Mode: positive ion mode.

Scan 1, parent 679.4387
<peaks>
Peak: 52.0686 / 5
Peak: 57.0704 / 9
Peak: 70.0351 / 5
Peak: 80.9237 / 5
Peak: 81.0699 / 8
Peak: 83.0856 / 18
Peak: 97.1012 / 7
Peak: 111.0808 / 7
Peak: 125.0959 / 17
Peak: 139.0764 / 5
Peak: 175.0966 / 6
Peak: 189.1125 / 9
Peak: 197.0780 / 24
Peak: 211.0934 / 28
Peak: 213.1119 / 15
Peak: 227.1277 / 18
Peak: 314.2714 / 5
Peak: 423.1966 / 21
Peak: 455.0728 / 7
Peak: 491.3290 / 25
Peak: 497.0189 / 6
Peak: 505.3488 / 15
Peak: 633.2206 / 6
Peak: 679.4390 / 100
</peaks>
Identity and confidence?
Best ion formula, uncertain: C36H64NaO10+. Elutes at 8.8 min.
Assigned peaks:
57.0704: C4H9+
81.0699: C6H9+
83.0856: C6H11+
97.1012: C7H13+
111.0808: C7H11O+
125.0959: C8H13O+
175.0966: C8H15O4+
189.1125: C9H17O4+
197.0780: C8H14NaO4+
211.0934: C9H16NaO4+
213.1119: C11H17O4+
227.1277: C12H19O4+
505.3488: C28H50NaO6+
679.4390: C36H64NaO10+ precursor

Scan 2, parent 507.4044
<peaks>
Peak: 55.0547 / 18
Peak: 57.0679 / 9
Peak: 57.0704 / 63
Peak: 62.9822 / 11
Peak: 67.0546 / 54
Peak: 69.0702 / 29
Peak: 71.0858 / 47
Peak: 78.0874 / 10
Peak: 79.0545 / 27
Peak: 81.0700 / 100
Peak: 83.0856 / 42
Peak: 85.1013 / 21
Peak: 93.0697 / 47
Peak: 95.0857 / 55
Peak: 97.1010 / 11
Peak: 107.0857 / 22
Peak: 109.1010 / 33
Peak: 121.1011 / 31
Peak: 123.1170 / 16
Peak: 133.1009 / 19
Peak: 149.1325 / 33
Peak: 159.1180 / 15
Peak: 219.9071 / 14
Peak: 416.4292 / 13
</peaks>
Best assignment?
Best ion formula, uncertain: C31H55O5+. Elutes at 8.8 min.
Assigned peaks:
55.0547: C4H7+
57.0704: C4H9+
67.0546: C5H7+
69.0702: C5H9+
71.0858: C5H11+
79.0545: C6H7+
81.0700: C6H9+
83.0856: C6H11+
85.1013: C6H13+
93.0697: C7H9+
95.0857: C7H11+
97.1010: C7H13+
107.0857: C8H11+
109.1010: C8H13+
121.1011: C9H13+
123.1170: C9H15+
133.1009: C10H13+
149.1325: C11H17+

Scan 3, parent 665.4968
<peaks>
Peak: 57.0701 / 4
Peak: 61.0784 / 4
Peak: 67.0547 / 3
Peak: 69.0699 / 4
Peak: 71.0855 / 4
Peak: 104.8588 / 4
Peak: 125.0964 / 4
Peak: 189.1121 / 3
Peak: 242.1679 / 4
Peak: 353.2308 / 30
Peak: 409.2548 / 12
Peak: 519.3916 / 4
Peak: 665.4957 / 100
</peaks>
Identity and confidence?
Best ion formula, uncertain: C37H70NaO8+. A better scan would help confirm this. Elutes at 8.8 min.
Assigned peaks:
57.0701: C4H9+
67.0547: C5H7+
69.0699: C5H9+
71.0855: C5H11+
125.0964: C8H13O+
189.1121: C9H17O4+
353.2308: C18H34NaO5+
409.2548: C21H38NaO6+
665.4957: C37H70NaO8+ precursor

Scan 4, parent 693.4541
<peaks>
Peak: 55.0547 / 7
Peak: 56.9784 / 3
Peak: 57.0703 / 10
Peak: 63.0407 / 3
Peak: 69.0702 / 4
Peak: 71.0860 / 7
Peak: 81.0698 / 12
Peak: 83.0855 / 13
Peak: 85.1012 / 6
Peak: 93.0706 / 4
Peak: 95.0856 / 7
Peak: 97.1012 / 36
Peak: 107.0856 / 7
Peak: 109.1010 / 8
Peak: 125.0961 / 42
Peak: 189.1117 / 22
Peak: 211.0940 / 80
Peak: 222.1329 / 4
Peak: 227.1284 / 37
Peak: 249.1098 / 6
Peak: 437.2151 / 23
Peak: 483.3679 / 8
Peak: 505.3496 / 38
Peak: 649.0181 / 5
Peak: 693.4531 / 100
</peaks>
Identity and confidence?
Best ion formula, uncertain: C37H66NaO10+. Elutes at 8.9 min.
Assigned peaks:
55.0547: C4H7+
57.0703: C4H9+
69.0702: C5H9+
71.0860: C5H11+
81.0698: C6H9+
83.0855: C6H11+
85.1012: C6H13+
93.0706: C7H9+
95.0856: C7H11+
97.1012: C7H13+
107.0856: C8H11+
109.1010: C8H13+
125.0961: C8H13O+
189.1117: C9H17O4+
211.0940: C9H16NaO4+
227.1284: C12H19O4+
249.1098: C12H18NaO4+
437.2151: C21H34NaO8+
483.3679: C28H51O6+
505.3496: C28H50NaO6+
693.4531: C37H66NaO10+ precursor

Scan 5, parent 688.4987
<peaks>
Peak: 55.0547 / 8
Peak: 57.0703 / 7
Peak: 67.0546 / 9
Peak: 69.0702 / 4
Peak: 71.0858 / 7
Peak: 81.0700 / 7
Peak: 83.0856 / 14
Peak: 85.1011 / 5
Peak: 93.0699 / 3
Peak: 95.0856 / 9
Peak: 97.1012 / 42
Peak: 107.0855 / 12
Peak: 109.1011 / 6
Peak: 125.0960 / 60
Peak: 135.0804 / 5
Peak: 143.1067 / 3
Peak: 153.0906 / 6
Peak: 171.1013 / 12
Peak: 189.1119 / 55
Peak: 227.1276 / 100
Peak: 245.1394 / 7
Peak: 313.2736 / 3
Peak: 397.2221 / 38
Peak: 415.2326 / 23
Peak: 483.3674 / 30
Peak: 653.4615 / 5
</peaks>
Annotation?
Best ion formula, uncertain: C37H70NO10+. Elutes at 8.9 min.
Assigned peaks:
55.0547: C4H7+
57.0703: C4H9+
67.0546: C5H7+
69.0702: C5H9+
71.0858: C5H11+
81.0700: C6H9+
83.0856: C6H11+
85.1011: C6H13+
95.0856: C7H11+
97.1012: C7H13+
107.0855: C8H11+
109.1011: C8H13+
125.0960: C8H13O+
135.0804: C9H11O+
153.0906: C9H13O2+
171.1013: C9H15O3+
189.1119: C9H17O4+
227.1276: C12H19O4+
415.2326: C21H35O8+
483.3674: C28H51O6+
653.4615: C37H65O9+ (H2O + NH3 lost)

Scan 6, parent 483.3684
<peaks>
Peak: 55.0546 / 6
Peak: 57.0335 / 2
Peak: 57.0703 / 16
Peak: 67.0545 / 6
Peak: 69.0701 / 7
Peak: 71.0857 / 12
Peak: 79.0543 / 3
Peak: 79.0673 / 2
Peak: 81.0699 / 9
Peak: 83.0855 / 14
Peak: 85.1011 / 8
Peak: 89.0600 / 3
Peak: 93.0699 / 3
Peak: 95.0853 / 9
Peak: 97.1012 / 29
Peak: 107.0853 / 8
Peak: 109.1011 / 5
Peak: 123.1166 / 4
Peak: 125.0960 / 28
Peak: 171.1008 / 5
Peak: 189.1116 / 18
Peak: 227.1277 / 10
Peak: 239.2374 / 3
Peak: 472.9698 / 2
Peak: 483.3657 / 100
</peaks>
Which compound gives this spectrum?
Best ion formula, uncertain: C28H51O6+. This ion alone may not settle the call. Elutes at 8.9 min.
Assigned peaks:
55.0546: C4H7+
57.0335: C3H5O+
57.0703: C4H9+
67.0545: C5H7+
69.0701: C5H9+
71.0857: C5H11+
79.0543: C6H7+
81.0699: C6H9+
83.0855: C6H11+
85.1011: C6H13+
93.0699: C7H9+
95.0853: C7H11+
97.1012: C7H13+
107.0853: C8H11+
109.1011: C8H13+
123.1166: C9H15+
125.0960: C8H13O+
171.1008: C9H15O3+
189.1116: C9H17O4+
227.1277: C12H19O4+
239.2374: C16H31O+
483.3657: C28H51O6+ precursor

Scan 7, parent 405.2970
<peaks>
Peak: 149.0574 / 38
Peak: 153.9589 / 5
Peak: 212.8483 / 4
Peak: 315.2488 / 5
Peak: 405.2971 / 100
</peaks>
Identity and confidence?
Best ion formula, uncertain: C23H42NaO4+. This ion alone may not settle the call. Elutes at 8.9 min.
Assigned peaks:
149.0574: C7H10NaO2+
405.2971: C23H42NaO4+ precursor

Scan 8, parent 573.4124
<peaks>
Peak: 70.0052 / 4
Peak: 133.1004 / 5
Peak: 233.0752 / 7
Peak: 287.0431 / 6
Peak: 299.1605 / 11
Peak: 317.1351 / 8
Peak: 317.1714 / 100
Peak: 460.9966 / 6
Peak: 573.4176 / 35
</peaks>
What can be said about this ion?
Best ion formula, uncertain: C33H58NaO6+. A better scan would help confirm this. Elutes at 9.0 min.
Assigned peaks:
133.1004: C10H13+
317.1351: C16H22NaO5+
317.1714: C17H26NaO4+
573.4176: C33H58NaO6+ precursor

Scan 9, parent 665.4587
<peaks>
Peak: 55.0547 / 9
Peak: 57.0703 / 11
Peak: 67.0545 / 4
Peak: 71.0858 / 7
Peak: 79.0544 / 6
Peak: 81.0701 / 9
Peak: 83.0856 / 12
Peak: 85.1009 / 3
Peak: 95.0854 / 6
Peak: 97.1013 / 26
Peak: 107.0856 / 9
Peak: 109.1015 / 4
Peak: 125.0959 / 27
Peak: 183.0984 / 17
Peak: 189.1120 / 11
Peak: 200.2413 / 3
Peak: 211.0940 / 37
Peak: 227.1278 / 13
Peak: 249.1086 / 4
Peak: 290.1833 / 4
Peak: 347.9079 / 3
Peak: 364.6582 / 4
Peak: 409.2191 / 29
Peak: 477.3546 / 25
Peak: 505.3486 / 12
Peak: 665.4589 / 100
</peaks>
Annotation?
Best ion formula, uncertain: C36H66NaO9+. Elutes at 9.0 min.
Assigned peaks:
55.0547: C4H7+
57.0703: C4H9+
67.0545: C5H7+
71.0858: C5H11+
79.0544: C6H7+
81.0701: C6H9+
83.0856: C6H11+
85.1009: C6H13+
95.0854: C7H11+
97.1013: C7H13+
107.0856: C8H11+
109.1015: C8H13+
125.0959: C8H13O+
183.0984: C8H16NaO3+
189.1120: C9H17O4+
211.0940: C9H16NaO4+
227.1278: C12H19O4+
409.2191: C20H34NaO7+
477.3546: C27H50NaO5+
505.3486: C28H50NaO6+
665.4589: C36H66NaO9+ precursor

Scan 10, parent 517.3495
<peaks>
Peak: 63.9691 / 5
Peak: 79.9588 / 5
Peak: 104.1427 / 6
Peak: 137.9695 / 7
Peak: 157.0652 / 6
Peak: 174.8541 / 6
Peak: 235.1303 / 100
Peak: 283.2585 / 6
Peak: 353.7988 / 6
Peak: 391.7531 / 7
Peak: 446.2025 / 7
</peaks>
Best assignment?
Best ion formula, uncertain: C29H50NaO6+. A better scan would help confirm this. Elutes at 9.1 min.
Assigned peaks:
157.0652: C11H9O+
235.1303: C12H20NaO3+

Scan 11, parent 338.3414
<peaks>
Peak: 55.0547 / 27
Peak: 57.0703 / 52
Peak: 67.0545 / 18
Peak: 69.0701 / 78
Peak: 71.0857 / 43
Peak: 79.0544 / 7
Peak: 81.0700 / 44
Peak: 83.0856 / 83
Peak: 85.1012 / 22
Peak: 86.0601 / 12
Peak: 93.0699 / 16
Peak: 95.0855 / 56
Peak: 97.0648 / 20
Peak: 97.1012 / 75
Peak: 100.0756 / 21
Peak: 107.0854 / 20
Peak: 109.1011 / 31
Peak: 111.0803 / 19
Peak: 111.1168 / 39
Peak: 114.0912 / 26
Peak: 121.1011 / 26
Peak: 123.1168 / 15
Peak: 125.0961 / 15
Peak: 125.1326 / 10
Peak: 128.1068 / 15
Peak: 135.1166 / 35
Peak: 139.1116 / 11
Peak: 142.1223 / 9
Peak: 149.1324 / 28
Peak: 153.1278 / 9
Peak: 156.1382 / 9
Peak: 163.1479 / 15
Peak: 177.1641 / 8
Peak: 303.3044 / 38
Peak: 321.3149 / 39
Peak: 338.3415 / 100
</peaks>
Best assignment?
Likely formula C22H43NO ([M+H]+, ion C22H44NO+). Elutes at 9.1 min.
Assigned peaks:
55.0547: C4H7+
57.0703: C4H9+
67.0545: C5H7+
69.0701: C5H9+
71.0857: C5H11+
79.0544: C6H7+
81.0700: C6H9+
83.0856: C6H11+
85.1012: C6H13+
86.0601: C4H8NO+
93.0699: C7H9+
95.0855: C7H11+
97.0648: C6H9O+
97.1012: C7H13+
100.0756: C5H10NO+
107.0854: C8H11+
109.1011: C8H13+
111.0803: C7H11O+
111.1168: C8H15+
114.0912: C6H12NO+
121.1011: C9H13+
123.1168: C9H15+
125.0961: C8H13O+
125.1326: C9H17+
128.1068: C7H14NO+
135.1166: C10H15+
139.1116: C9H15O+
142.1223: C8H16NO+
149.1324: C11H17+
153.1278: C10H17O+
156.1382: C9H18NO+
163.1479: C12H19+
177.1641: C13H21+
303.3044: C22H39+ (H2O + NH3 lost)
321.3149: C22H41O+ (NH3 lost)
338.3415: C22H44NO+ precursor

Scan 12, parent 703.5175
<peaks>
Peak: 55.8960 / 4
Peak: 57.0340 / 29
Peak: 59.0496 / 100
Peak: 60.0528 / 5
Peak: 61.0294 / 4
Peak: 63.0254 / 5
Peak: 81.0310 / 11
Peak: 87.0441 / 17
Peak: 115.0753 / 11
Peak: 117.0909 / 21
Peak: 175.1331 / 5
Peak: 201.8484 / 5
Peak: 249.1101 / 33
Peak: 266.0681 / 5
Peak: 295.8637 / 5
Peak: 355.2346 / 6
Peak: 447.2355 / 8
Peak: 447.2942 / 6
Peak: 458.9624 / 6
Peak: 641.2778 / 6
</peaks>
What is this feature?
Low-mass fragments fit 117.0909 C6H13O2+, 115.0753 C6H11O2+, 87.0441 C4H7O2+, 59.0496 C3H7O+, 57.0340 C3H5O+. Elutes at 9.2 min.

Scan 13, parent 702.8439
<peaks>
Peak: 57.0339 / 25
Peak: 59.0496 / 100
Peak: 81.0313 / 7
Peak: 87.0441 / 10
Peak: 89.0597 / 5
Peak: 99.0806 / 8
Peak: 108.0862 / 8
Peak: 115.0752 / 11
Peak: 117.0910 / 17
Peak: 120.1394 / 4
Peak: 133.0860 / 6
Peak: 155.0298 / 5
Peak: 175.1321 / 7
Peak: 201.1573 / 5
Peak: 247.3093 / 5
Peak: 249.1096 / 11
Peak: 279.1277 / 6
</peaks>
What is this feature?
Low-mass fragments fit 133.0860 C6H13O3+, 117.0910 C6H13O2+, 115.0752 C6H11O2+, 99.0806 C6H11O+, 89.0597 C4H9O2+, 87.0441 C4H7O2+, 59.0496 C3H7O+, 57.0339 C3H5O+. Elutes at 9.3 min.

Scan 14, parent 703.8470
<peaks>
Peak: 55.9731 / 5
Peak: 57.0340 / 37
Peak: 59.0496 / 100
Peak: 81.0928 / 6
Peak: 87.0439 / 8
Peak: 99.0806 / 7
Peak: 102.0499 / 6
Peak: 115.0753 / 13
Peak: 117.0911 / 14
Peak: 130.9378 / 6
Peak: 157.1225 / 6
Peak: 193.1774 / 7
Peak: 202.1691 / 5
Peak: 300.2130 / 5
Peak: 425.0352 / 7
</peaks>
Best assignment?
Low-mass fragments fit 157.1225 C9H17O2+, 117.0911 C6H13O2+, 115.0753 C6H11O2+, 99.0806 C6H11O+, 87.0439 C4H7O2+, 59.0496 C3H7O+, 57.0340 C3H5O+. Elutes at 9.3 min.

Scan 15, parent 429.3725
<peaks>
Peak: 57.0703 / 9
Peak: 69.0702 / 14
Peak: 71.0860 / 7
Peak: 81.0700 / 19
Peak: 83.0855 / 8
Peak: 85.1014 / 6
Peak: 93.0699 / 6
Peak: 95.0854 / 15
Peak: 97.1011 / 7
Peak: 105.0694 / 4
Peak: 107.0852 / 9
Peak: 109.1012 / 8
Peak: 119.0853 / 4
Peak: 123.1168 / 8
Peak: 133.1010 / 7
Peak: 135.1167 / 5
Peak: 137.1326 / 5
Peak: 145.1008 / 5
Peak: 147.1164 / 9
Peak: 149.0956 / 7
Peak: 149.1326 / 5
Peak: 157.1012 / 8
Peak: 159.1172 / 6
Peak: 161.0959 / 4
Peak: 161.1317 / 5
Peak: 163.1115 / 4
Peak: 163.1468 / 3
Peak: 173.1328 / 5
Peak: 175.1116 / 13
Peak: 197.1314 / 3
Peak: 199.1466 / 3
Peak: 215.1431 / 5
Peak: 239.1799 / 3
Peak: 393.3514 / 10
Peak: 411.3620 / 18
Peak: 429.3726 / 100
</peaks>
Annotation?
[M+H]+ of C29H48O2; a weak lead is CCC(CCC(C)C1CCC2C3C(=O)C=C4CC(O)CCC4(C)C3CCC12C)C(C)C or something close to it. Elutes at 9.3 min.
Chance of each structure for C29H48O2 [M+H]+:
CCC(CCC(C)C1CCC2C3C(=O)C=C4CC(O)CCC4(C)C3CCC12C)C(C)C: 0.39
Stigmastane-3,6-dione, CCC(CCC(C)C1CCC2C3CC(=O)C4CC(=O)CCC4(C)C3CCC12C)C(C)C: 0.08
CCC(CCC(C)C1CCC2C3C(C=O)=C4CC(O)CCC4(C)C3CCC12C)C(C)C: 0.04
CCC(CCC(C)C1CCC2C3C(=O)C(=O)C4CCCCC4(C)C3CCC12C)C(C)C: 0.03
not listed: 0.46
Assigned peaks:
57.0703: C4H9+
69.0702: C5H9+
71.0860: C5H11+
81.0700: C6H9+
83.0855: C6H11+
85.1014: C6H13+
93.0699: C7H9+
95.0854: C7H11+
97.1011: C7H13+
105.0694: C8H9+
107.0852: C8H11+
109.1012: C8H13+
119.0853: C9H11+
123.1168: C9H15+
133.1010: C10H13+
135.1167: C10H15+
137.1326: C10H17+
145.1008: C11H13+
147.1164: C11H15+
149.0956: C10H13O+
149.1326: C11H17+
157.1012: C12H13+
159.1172: C12H15+
161.0959: C11H13O+
161.1317: C12H17+
163.1115: C11H15O+
173.1328: C13H17+
175.1116: C12H15O+
197.1314: C15H17+
215.1431: C15H19O+
393.3514: C29H45+ (2 H2O lost)
411.3620: C29H47O+ (H2O lost)
429.3726: C29H49O2+ precursor

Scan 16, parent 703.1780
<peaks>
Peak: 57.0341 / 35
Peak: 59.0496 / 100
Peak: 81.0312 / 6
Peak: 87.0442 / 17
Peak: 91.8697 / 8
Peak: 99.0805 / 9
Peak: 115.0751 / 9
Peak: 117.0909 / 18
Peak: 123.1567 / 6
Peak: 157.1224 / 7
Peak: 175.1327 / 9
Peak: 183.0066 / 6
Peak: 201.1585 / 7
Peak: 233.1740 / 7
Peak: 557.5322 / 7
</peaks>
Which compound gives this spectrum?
Low-mass fragments fit 157.1224 C9H17O2+, 117.0909 C6H13O2+, 115.0751 C6H11O2+, 99.0805 C6H11O+, 87.0442 C4H7O2+, 59.0496 C3H7O+. Elutes at 9.3 min.

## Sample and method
Source given for the study: environmental samples
Instrument: Q Exactive
Method: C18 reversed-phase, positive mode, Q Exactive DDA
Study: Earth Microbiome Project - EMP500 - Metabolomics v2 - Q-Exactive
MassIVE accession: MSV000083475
